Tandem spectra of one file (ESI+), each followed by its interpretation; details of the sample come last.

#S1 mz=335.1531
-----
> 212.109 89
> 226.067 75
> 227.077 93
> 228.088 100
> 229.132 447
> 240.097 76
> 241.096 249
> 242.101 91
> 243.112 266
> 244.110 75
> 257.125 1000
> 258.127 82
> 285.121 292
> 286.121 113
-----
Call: Probably not a sample metabolite as such: calcium adduct ion, CaC15H25N3O3+. (p = 0.64). Observed at 133 s.

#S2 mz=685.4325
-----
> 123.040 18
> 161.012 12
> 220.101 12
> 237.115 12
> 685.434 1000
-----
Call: Best ion formula, uncertain: C42H63NaO4P+. This ion alone may not settle the call. Observed at 994 s.

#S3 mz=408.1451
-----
> 206.083 56 C11H12NO3+
> 235.086 49
> 263.081 1000
> 264.083 160
> 281.092 247
> 291.073 66
> 309.086 155
> 310.088 40
-----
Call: Best ion formula, uncertain: C23H22NO6+. (p = 0.51). Observed at 214 s.

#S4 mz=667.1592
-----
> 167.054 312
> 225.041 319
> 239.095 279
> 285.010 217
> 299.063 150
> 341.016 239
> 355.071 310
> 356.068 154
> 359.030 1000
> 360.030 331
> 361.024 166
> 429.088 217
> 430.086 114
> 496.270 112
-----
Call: Likely siloxane background ion. (p = 0.95). Observed at 755 s.

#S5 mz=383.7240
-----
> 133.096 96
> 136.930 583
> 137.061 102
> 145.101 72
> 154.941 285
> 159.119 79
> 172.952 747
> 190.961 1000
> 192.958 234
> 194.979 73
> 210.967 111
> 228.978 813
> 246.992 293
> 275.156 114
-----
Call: Likely inorganic or metal-containing ion. (p = 0.80). Observed at 336 s.

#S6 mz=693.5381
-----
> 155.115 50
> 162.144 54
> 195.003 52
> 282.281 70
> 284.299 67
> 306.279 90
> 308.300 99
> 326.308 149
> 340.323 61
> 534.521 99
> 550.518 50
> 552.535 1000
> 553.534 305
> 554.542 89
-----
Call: Likely inorganic or metal-containing ion. (p = 0.80). Observed at 731 s.

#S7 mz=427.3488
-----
> 133.100 280 C10H13+
> 145.100 339 C11H13+
> 147.116 574 C11H15+
> 149.095 1000 C10H13O+
> 159.114 302 C7H15N2O2+
> 161.131 345 C12H17+
> 175.149 438 C13H19+
> 177.162 245
> 187.147 290 C14H19+
> 189.128 602 C13H17O+
> 189.162 352 C14H21+
> 201.163 416 C15H21+
> 205.158 362 C14H21O+
> 215.176 279 C11H23N2O2+
-----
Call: Best ion formula, uncertain: C24H47N2O4+. This spectrum alone may not be enough to confirm it. (p = 0.51). Observed at 361 s.

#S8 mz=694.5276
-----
> 158.081 358 C7H12NO3+
> 201.166 228 C15H21+
> 215.178 251 C16H23+
> 229.155 121
> 229.194 159 C17H25+
> 243.216 150
> 318.203 173
> 321.255 250 C24H33+
> 323.254 369
> 339.273 333
> 357.283 502 C24H37O2+
> 358.276 184 C23H36NO2+
> 414.301 1000
> 415.303 178
-----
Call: Best ion formula, uncertain: C40H72NO8+. This ion alone may not settle the call. (p = 0.61). Observed at 796 s.

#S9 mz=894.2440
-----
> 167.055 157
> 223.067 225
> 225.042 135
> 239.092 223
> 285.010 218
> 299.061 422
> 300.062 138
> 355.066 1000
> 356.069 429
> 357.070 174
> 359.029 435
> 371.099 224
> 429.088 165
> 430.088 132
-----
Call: Likely siloxane background ion. (p = 0.95). Observed at 859 s.

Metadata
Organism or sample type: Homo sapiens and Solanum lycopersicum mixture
Acquired on: maXis
Material: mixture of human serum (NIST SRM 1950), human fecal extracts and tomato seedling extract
Serum percent: 25
Extract: 70/30 methanol/water, SPE Oasis HLB
Dataset: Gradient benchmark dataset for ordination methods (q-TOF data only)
